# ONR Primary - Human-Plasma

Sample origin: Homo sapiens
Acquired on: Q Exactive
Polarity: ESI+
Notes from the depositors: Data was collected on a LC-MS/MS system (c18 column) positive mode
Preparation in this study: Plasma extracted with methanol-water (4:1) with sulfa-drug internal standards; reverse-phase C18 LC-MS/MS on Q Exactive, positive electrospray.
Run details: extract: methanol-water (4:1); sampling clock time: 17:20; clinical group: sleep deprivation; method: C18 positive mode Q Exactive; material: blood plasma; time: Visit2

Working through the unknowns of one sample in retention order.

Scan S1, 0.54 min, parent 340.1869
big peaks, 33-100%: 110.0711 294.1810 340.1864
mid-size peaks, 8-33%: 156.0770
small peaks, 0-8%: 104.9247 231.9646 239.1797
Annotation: Tentative composition C16H26N3O5+. Likely class: Carboxylic acids and derivatives. Estimated probability 0.82.
Peaks: 110.0711 C5H8N3+; 156.0770 C6H10N3O2+; 294.1810 C15H24N3O3+ (loss of CH2O2); 340.1864 C16H26N3O5+ (precursor)

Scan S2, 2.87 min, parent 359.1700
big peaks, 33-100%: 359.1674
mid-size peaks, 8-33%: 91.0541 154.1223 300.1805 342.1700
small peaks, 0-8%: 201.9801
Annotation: By mass alone: 154.1223 C9H16NO+, 91.0541 C7H7+.

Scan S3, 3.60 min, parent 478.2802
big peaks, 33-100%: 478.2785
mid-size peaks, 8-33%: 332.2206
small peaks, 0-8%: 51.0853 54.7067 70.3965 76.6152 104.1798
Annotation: Tentative composition C26H40NO7+. Another ion of the same compound would help confirm this.

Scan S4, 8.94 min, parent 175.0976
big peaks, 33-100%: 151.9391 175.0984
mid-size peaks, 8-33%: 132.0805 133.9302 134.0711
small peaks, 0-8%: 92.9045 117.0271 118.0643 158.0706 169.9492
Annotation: Tentative composition C9H11N4+. This spectrum alone may not be enough to confirm it.

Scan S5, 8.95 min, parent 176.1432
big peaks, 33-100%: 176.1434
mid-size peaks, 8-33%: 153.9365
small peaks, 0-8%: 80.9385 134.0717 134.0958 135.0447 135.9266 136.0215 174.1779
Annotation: Tentative composition C12H18N+. This spectrum alone may not be enough to confirm it.
